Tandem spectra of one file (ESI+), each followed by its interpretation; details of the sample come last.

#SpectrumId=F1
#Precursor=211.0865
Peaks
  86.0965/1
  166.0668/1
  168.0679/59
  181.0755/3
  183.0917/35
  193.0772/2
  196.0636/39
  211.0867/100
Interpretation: [M+H]+ of C13H10N2O; best candidate, uncertain: Pyocyanin, C[n+]1c2ccccc2nc2c([O-])cccc21. Likely class: Diazanaphthalenes. Eluted at 123 s.
Assigned peaks: 168.0679: C11H8N2+•; 181.0755: C12H9N2+; 183.0917: C12H11N2+; 196.0636: C12H8N2O+•; 211.0867: C13H11N2O+ (precursor)
Possible structures for C13H10N2O [M+H]+ (probability): Pyocyanin, C[n+]1c2ccccc2nc2c([O-])cccc21 60%; not listed 40%

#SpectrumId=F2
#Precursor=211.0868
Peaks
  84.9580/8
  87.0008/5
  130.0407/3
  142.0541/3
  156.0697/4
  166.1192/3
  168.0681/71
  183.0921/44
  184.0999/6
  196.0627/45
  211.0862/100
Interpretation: [M+H]+ of C13H10N2O; best candidate, uncertain: Pyocyanin, C[n+]1c2ccccc2nc2c([O-])cccc21. Eluted at 120 s.
Assigned peaks: 168.0681: C11H8N2+•; 183.0921: C12H11N2+; 196.0627: C12H8N2O+•; 211.0862: C13H11N2O+ (precursor)
Possible structures for C13H10N2O [M+H]+ (probability): Pyocyanin, C[n+]1c2ccccc2nc2c([O-])cccc21 59%; not listed 41%

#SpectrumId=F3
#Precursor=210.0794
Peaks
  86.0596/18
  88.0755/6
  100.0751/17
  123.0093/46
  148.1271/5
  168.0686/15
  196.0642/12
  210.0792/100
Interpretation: Ion formula C7H16NO4S+; adduct and structure open. Likely class: Oxazinanes. Eluted at 92 s.
Assigned peaks: 86.0596: C4H8NO+; 88.0755: C4H10NO+; 100.0751: C5H10NO+; 168.0686: C5H14NO3S+; 196.0642: C6H14NO4S+; 210.0792: C7H16NO4S+ (precursor)

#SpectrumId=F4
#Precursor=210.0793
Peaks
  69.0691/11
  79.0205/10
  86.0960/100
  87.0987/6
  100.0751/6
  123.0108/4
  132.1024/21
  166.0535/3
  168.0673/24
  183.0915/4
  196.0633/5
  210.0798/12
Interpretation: Likely formula C7H15NO4S ([M+H]+, ion C7H16NO4S+). Eluted at 23 s.
Assigned peaks: 69.0691: C5H9+; 79.0205: C2H7OS+; 86.0960: C5H12N+; 100.0751: C5H10NO+; 123.0108: C3H7O3S+; 132.1024: C6H14NO2+; 196.0633: C6H14NO4S+; 210.0798: C7H16NO4S+ (precursor)
Possible structures for C7H15NO4S [M+H]+ (probability): 3[N-Morpholino]propane sulfonic acid, O=S(=O)(O)CCCN1CCOCC1 23%; not listed 77%

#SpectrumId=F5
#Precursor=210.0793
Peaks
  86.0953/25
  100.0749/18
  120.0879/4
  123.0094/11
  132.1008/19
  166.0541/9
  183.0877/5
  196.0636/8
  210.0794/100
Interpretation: Likely 3[N-Morpholino]propane sulfonic acid, O=S(=O)(O)CCCN1CCOCC1 (C7H15NO4S, [M+H]+). This scan alone may not settle the call. Eluted at 89 s.
Assigned peaks: 86.0953: C5H12N+; 100.0749: C5H10NO+ methylene-morpholinium; 132.1008: C6H14NO2+; 196.0636: C6H14NO4S+; 210.0794: C7H16NO4S+ (precursor)
Possible structures for C7H15NO4S [M+H]+ (probability): 3[N-Morpholino]propane sulfonic acid, O=S(=O)(O)CCCN1CCOCC1 90%; not listed 10%

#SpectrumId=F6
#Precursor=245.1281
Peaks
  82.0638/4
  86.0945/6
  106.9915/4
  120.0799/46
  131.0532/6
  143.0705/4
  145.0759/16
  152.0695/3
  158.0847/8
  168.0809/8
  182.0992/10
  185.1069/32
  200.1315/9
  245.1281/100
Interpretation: Likely formula C14H16N2O2 ([M+H]+, ion C14H17N2O2+). Eluted at 45 s.
Assigned peaks: 120.0799: C8H10N+; 145.0759: C9H9N2+; 152.0695: C8H10NO2+; 168.0809: C12H10N+; 185.1069: C12H13N2+; 245.1281: C14H17N2O2+ (precursor)

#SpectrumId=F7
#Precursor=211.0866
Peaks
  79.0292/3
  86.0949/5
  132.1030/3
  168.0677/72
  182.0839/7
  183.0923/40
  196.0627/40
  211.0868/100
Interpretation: [M+H]+ of C13H10N2O; best candidate, uncertain: Pyocyanin, C[n+]1c2ccccc2nc2c([O-])cccc21. Likely class: Diazanaphthalenes. Eluted at 138 s.
Assigned peaks: 79.0292: C4H3N2+; 168.0677: C11H8N2+•; 196.0627: C12H8N2O+•; 211.0868: C13H11N2O+ (precursor)
Possible structures for C13H10N2O [M+H]+ (probability): Pyocyanin, C[n+]1c2ccccc2nc2c([O-])cccc21 59%; not listed 41%

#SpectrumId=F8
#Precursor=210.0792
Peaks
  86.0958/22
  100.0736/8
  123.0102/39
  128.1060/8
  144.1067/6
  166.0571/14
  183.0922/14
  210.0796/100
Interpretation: Likely 3[N-Morpholino]propane sulfonic acid, O=S(=O)(O)CCCN1CCOCC1 (C7H15NO4S, [M+H]+). Likely class: Oxazinanes. Eluted at 72 s.
Assigned peaks: 86.0958: C5H12N+; 123.0102: C3H7O3S+; 128.1060: C7H14NO+ (piece *CCCN1CCOCC1); 210.0796: C7H16NO4S+ (precursor)
Possible structures for C7H15NO4S [M+H]+ (probability): 3[N-Morpholino]propane sulfonic acid, O=S(=O)(O)CCCN1CCOCC1 90%; not listed 10%

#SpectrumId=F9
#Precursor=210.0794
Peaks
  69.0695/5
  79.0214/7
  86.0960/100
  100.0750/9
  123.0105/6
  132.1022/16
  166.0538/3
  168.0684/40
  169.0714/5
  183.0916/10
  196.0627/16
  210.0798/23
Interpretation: Likely formula C7H15NO4S ([M+H]+, ion C7H16NO4S+). Eluted at 22 s.
Assigned peaks: 69.0695: C5H9+; 79.0214: C2H7OS+; 86.0960: C5H12N+; 100.0750: C5H10NO+; 123.0105: C3H7O3S+; 132.1022: C6H14NO2+; 168.0684: C5H14NO3S+; 196.0627: C6H14NO4S+; 210.0798: C7H16NO4S+ (precursor)
Possible structures for C7H15NO4S [M+H]+ (probability): 3[N-Morpholino]propane sulfonic acid, O=S(=O)(O)CCCN1CCOCC1 23%; not listed 77%

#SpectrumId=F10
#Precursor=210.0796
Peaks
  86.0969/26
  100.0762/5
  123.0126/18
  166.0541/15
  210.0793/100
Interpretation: Likely 3[N-Morpholino]propane sulfonic acid, O=S(=O)(O)CCCN1CCOCC1 (C7H15NO4S, [M+H]+). Likely class: Oxazinanes. This scan alone may not settle the call. Eluted at 91 s.
Assigned peaks: 86.0969: C5H12N+; 100.0762: C5H10NO+ methylene-morpholinium; 123.0126: C6H5NS+•; 210.0793: C7H16NO4S+ (precursor)
Possible structures for C7H15NO4S [M+H]+ (probability): 3[N-Morpholino]propane sulfonic acid, O=S(=O)(O)CCCN1CCOCC1 90%; not listed 10%

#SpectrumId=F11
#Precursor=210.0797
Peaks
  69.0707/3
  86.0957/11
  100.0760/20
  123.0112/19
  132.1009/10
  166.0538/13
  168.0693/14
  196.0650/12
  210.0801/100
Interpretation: Likely 3[N-Morpholino]propane sulfonic acid, O=S(=O)(O)CCCN1CCOCC1 (C7H15NO4S, [M+H]+). Likely class: Oxazinanes. Eluted at 109 s.
Assigned peaks: 69.0707: C5H9+; 86.0957: C5H12N+; 100.0760: C5H10NO+ methylene-morpholinium; 123.0112: C3H7O3S+; 132.1009: C6H14NO2+; 166.0538: C5H12NO3S+; 168.0693: C5H14NO3S+; 210.0801: C7H16NO4S+ (precursor)
Possible structures for C7H15NO4S [M+H]+ (probability): 3[N-Morpholino]propane sulfonic acid, O=S(=O)(O)CCCN1CCOCC1 90%; not listed 10%

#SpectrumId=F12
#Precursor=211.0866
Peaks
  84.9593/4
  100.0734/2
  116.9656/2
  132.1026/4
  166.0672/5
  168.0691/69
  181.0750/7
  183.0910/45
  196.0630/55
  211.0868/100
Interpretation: Tentative composition C13H11N2O+. This spectrum alone may not be enough to confirm it. Eluted at 122 s.
Assigned peaks: 181.0750: C12H9N2+; 183.0910: C12H11N2+; 196.0630: C12H8N2O+•; 211.0868: C13H11N2O+ (precursor)
Possible structures for C13H10N2O [M+H]+ (probability): Pyocyanin, C[n+]1c2ccccc2nc2c([O-])cccc21 20%; 2-Methoxyphenazine, COc1ccc2nc3ccccc3nc2c1 6%; not listed 74%

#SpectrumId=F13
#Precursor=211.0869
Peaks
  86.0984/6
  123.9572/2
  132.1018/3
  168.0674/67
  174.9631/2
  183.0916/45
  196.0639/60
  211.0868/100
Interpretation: [M+H]+ of C13H10N2O; best candidate, uncertain: Pyocyanin, C[n+]1c2ccccc2nc2c([O-])cccc21. Likely class: Diazanaphthalenes. Eluted at 140 s.
Assigned peaks: 168.0674: C11H8N2+•; 183.0916: C12H11N2+; 211.0868: C13H11N2O+ (precursor)
Possible structures for C13H10N2O [M+H]+ (probability): Pyocyanin, C[n+]1c2ccccc2nc2c([O-])cccc21 59%; not listed 41%

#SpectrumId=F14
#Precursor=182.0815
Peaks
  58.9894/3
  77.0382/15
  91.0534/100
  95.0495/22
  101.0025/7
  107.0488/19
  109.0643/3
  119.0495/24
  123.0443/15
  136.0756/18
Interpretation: [M+H]+ of C9H11NO3; best candidate, uncertain: Tyrosine, NC(Cc1ccc(O)cc1)C(=O)O. Likely class: Carboxylic acids and derivatives. Eluted at 23 s.
Assigned peaks: 77.0382: C6H5+; 91.0534: C7H7+; 95.0495: C6H7O+; 107.0488: C7H7O+; 119.0495: C8H7O+; 123.0443: C7H7O2+; 136.0756: C8H10NO+
Possible structures for C9H11NO3 [M+H]+ (probability): Tyrosine, NC(Cc1ccc(O)cc1)C(=O)O 62%; not listed 38%

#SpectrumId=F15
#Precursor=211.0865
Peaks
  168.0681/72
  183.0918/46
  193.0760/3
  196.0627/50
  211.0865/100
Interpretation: [M+H]+ of C13H10N2O; best candidate, uncertain: Pyocyanin, C[n+]1c2ccccc2nc2c([O-])cccc21. Eluted at 127 s.
Assigned peaks: 168.0681: C11H8N2+•; 183.0918: C12H11N2+; 196.0627: C12H8N2O+•; 211.0865: C13H11N2O+ (precursor)
Possible structures for C13H10N2O [M+H]+ (probability): Pyocyanin, C[n+]1c2ccccc2nc2c([O-])cccc21 60%; not listed 40%

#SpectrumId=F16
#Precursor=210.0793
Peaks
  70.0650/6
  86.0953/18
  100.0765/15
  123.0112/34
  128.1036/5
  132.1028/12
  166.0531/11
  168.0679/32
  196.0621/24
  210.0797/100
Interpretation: Best structure, with high confidence: 3[N-Morpholino]propane sulfonic acid, O=S(=O)(O)CCCN1CCOCC1 (C7H15NO4S, [M+H]+). Likely class: Oxazinanes. This scan alone may not settle the call. Eluted at 54 s.
Assigned peaks: 70.0650: C4H8N+; 86.0953: C5H12N+; 123.0112: C3H7O3S+; 166.0531: C5H12NO3S+; 168.0679: C5H14NO3S+; 210.0797: C7H16NO4S+ (precursor)
Possible structures for C7H15NO4S [M+H]+ (probability): 3[N-Morpholino]propane sulfonic acid, O=S(=O)(O)CCCN1CCOCC1 91%; not listed 9%

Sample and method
Species: Pseudomonas aeruginosa
Acquired on: impact HD
This injection: time: 48 h; strain: mFLRO1 (mucoid clinical isolate); material: culture in artificial sputum medium; medium: dialyzed mucin SCFM2 artificial sputum medium
Title: Pseudomonas aeruginosa Strains in dBSM SCFM2
